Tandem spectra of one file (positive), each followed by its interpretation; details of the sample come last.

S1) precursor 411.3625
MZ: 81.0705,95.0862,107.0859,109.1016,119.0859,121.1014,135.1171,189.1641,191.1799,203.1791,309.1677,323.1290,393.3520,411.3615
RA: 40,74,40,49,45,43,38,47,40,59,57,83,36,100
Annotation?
Ion formula C29H47O+; adduct and structure open. Likely class: Prenol lipids. Eluted at 4.5 min.
Peak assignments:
411.3615: C29H47O+ (precursor)
393.3520: C29H45+ loss of H2O
203.1791: C15H23+
191.1799: C14H23+
189.1641: C14H21+
135.1171: C10H15+
121.1014: C9H13+
119.0859: C9H11+
109.1016: C8H13+
107.0859: C8H11+
95.0862: C7H11+
81.0705: C6H9+

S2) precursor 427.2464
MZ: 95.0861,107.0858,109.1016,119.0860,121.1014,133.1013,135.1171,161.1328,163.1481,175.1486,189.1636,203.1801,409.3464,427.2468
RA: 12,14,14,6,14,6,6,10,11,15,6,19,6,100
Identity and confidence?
Likely formula C21H40O6 ([M+K]+, ion C21H40KO6+). Another ion of the same compound would help confirm this. Eluted at 4.6 min.
Peak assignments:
427.2468: C21H40KO6+ (precursor)
203.1801: C15H23+
189.1636: C14H21+
175.1486: C13H19+
163.1481: C12H19+
161.1328: C12H17+
135.1171: C10H15+
133.1013: C10H13+
121.1014: C9H13+
119.0860: C9H11+
109.1016: C8H13+
107.0858: C8H11+
95.0861: C7H11+

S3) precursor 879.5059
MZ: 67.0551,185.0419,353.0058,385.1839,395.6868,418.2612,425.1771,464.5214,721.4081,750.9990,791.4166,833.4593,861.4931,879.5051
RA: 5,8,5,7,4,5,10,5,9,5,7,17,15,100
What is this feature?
Small ions: 67.0551 C5H7+. No confident formula. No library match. Eluted at 5.0 min.

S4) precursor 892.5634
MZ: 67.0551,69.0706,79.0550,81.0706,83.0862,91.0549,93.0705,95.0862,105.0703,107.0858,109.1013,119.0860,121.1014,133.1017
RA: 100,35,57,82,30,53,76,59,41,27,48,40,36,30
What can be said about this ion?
Small ions: 133.1017 C10H13+, 121.1014 C9H13+, 119.0860 C9H11+, 109.1013 C8H13+, 107.0858 C8H11+, 105.0703 C8H9+, 95.0862 C7H11+, 93.0705 C7H9+, 91.0549 C7H7+, 83.0862 C6H11+, 81.0706 C6H9+, 79.0550 C6H7+, 69.0706 C5H9+, 67.0551 C5H7+. Commonly read as 91.0549 (benzyl or tropylium), though other structures fit. No confident formula. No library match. Eluted at 5.2 min.

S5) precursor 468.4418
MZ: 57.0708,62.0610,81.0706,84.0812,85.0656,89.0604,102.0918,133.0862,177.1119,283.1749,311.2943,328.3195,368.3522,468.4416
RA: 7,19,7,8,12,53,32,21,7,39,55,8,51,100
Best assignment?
[M+H]+ of C29H57NO3; a weak lead is CCCCCCCCCCCCCCCCCC(=O)OCCN1C(C)(C)CC(O)CC1(C)C or something close to it. Likely class: Fatty Acyls. Eluted at 5.2 min.
Chance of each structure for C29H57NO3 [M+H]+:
CCCCCCCCCCCCCCCCCC(=O)OCCN1C(C)(C)CC(O)CC1(C)C, p=0.39
other, p=0.61
Peak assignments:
468.4416: C29H58NO3+ (precursor)
368.3522: C23H46NO2+
311.2943: C20H39O2+
102.0918: C5H12NO+
85.0656: C5H9O+
84.0812: C5H10N+
81.0706: C6H9+
62.0610: C2H8NO+
57.0708: C4H9+

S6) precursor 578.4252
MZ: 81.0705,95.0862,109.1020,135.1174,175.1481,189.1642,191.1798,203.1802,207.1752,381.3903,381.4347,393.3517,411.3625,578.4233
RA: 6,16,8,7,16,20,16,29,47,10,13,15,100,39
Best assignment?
Best ion formula, uncertain: C34H60NO4S+. Eluted at 5.3 min.
Chance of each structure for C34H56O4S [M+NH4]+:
CC1CCC2(C(=O)CS(=O)(=O)C(C)C)CCC3(C)C(=CCC4C5(C)CCC(O)C(C)(C)C5CCC43C)C2C1C, p=0.39
other, p=0.61
Peak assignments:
578.4233: C34H60NO4S+ (precursor)
411.3625: C29H47O+
393.3517: C29H45+
207.1752: C14H23O+
203.1802: C15H23+
191.1798: C14H23+
189.1642: C14H21+
175.1481: C13H19+
135.1174: C10H15+
109.1020: C8H13+
95.0862: C7H11+
81.0705: C6H9+

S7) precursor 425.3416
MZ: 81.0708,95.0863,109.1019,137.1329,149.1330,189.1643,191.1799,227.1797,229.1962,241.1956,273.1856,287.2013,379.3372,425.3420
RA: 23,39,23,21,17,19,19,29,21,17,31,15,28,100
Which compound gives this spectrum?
Best ion formula, uncertain: C29H45O2+. This scan alone may not settle the call. Eluted at 5.4 min.
Peak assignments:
425.3420: C29H45O2+ (precursor)
379.3372: C28H43+ loss of CH2O2
287.2013: C19H27O2+
273.1856: C18H25O2+
241.1956: C18H25+
229.1962: C17H25+
227.1797: C17H23+
191.1799: C14H23+
189.1643: C14H21+
149.1330: C11H17+
137.1329: C10H17+
109.1019: C8H13+
95.0863: C7H11+
81.0708: C6H9+

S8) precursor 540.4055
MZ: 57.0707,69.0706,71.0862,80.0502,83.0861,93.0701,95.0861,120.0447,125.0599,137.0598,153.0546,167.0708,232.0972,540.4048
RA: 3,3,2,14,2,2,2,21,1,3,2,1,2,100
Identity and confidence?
Ranked ion formulas (unconfirmed): C34H54NO4+ (score 0.73, explains 100%). If C34H54NO4+: fragment formulas: 232.0972 C13H14NO3+, 167.0708 C9H11O3+, 153.0546 C8H9O3+, 137.0598 C8H9O2+, 125.0599 C7H9O2+, 120.0447 C7H6NO+, 95.0861 C7H11+, 93.0701 C7H9+, 83.0861 C6H11+, 80.0502 C5H6N+, 71.0862 C5H11+, 69.0706 C5H9+, 57.0707 C4H9+. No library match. Eluted at 5.5 min.

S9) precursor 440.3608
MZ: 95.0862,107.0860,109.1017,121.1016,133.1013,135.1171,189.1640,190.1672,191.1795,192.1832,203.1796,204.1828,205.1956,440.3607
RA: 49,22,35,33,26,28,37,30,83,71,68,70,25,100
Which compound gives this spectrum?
Ion formula C30H47O2+; adduct and structure open. Likely class: Prenol lipids. The selected precursor is its M+1 isotope peak. Eluted at 5.6 min.

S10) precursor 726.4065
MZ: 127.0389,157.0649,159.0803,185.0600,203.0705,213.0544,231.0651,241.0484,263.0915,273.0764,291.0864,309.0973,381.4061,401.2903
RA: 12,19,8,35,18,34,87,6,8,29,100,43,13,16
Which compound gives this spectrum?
Ranked ion formulas (unconfirmed): C37H60NO13+ (score 0.23, explains 90%). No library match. Eluted at 5.8 min.

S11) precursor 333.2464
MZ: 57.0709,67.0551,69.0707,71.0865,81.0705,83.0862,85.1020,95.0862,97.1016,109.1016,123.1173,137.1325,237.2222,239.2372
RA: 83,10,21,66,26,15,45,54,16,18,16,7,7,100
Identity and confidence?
Ranked ion formulas (unconfirmed): C18H37O3S+ (score 0.78, explains 97%). Top candidate: [M+H]+ of C18H36O3S. If C18H37O3S+: peaks explained: 239.2372 C16H31O+, 237.2222 C16H29O+, 137.1325 C10H17+, 123.1173 C9H15+, 109.1016 C8H13+, 97.1016 C7H13+, 95.0862 C7H11+, 85.1020 C6H13+, 83.0862 C6H11+, 81.0705 C6H9+, 71.0865 C5H11+, 69.0707 C5H9+, 67.0551 C5H7+, 57.0709 C4H9+. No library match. Eluted at 6.1 min.

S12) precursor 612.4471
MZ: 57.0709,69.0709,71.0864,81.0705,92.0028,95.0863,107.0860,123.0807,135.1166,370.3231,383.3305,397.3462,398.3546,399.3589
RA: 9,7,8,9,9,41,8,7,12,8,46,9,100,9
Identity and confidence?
Small ions: 135.1166 C10H15+, 107.0860 C8H11+, 95.0863 C7H11+, 81.0705 C6H9+, 71.0864 C5H11+, 69.0709 C5H9+, 57.0709 C4H9+. No confident formula. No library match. Eluted at 6.2 min.

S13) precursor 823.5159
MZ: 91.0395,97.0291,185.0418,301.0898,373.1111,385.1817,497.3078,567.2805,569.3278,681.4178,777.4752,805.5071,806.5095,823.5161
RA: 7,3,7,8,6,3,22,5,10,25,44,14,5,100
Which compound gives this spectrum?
Mass differences fit H2O to 805.5071, C2H6O to 777.4752. Small ions: 97.0291 C5H5O2+, 91.0395 C3H7O3+. No confident formula. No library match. Eluted at 6.3 min.

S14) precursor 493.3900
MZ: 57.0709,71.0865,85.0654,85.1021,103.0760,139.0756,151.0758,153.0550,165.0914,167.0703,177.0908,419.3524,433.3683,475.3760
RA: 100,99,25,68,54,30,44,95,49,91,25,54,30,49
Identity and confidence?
Mass differences fit C2H4O2 to 433.3683. Small ions: 103.0760 C5H11O2+, 85.1021 C6H13+, 85.0654 C5H9O+, 71.0865 C5H11+, 57.0709 C4H9+. No confident formula. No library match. Eluted at 6.6 min.

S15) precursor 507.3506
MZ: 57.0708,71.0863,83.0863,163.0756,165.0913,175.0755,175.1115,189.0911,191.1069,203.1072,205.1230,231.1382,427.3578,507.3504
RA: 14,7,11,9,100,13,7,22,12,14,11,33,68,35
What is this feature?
Ranked ion formulas (unconfirmed): C30H51O4S+ (score 0.61, explains 94%). If C30H51O4S+: assigned ions: 427.3578 C29H47O2+, 231.1382 C15H19O2+, 205.1230 C13H17O2+, 203.1072 C13H15O2+, 191.1069 C12H15O2+, 189.0911 C12H13O2+, 175.1115 C12H15O+, 175.0755 C11H11O2+, 165.0913 C10H13O2+, 163.0756 C10H11O2+, 83.0863 C6H11+, 71.0863 C5H11+, 57.0708 C4H9+. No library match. Eluted at 6.7 min.

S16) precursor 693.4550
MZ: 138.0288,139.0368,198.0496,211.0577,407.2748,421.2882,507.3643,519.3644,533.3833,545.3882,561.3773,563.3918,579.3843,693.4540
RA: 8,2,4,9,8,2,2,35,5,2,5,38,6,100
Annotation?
Best ion formula, uncertain: C37H66NaO10+. Another ion of the same compound would help confirm this. Eluted at 6.7 min.
Peak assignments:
693.4540: C37H66NaO10+ (precursor)
579.3843: C31H56NaO8+
563.3918: C31H56NaO7+
561.3773: C31H54NaO7+
519.3644: C29H52NaO6+
507.3643: C28H52NaO6+
211.0577: C8H12NaO5+
139.0368: C5H8NaO3+

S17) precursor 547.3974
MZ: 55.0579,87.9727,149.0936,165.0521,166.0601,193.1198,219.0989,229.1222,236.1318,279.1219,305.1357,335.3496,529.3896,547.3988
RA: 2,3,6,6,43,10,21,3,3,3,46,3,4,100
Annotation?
Ranked ion formulas (unconfirmed): C31H56NaO6+ (score 0.42, explains 80%). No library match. Eluted at 6.8 min.

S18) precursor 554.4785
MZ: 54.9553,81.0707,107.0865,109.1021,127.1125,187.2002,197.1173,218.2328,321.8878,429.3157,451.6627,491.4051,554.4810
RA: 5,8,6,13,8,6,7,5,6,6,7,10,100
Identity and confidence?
Best ion formula, uncertain: C33H64NO5+. Eluted at 6.9 min.

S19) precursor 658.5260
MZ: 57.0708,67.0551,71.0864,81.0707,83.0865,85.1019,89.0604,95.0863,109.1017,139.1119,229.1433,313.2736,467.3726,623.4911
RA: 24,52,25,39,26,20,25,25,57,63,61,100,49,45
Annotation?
Best ion formula, uncertain: C37H72NO8+. Eluted at 7.4 min.
Peak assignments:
623.4911: C37H67O7+ loss of H2O + NH3
467.3726: C28H51O5+
313.2736: C19H37O3+
229.1433: C12H21O4+
139.1119: C9H15O+
109.1017: C8H13+
95.0863: C7H11+
85.1019: C6H13+
83.0865: C6H11+
81.0707: C6H9+
71.0864: C5H11+
67.0551: C5H7+
57.0708: C4H9+

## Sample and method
Source: Plumeria rubra
Instrument: Q Exactive
Study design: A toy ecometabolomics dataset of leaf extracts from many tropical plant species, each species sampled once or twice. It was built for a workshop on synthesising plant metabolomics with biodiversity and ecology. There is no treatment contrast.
Material: leaves
Method: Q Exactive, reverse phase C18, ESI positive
Extract: ethyl acetate (100%)
Project: sdiv ecometabolomics toydataset
Keywords: ecometabolomics
Repository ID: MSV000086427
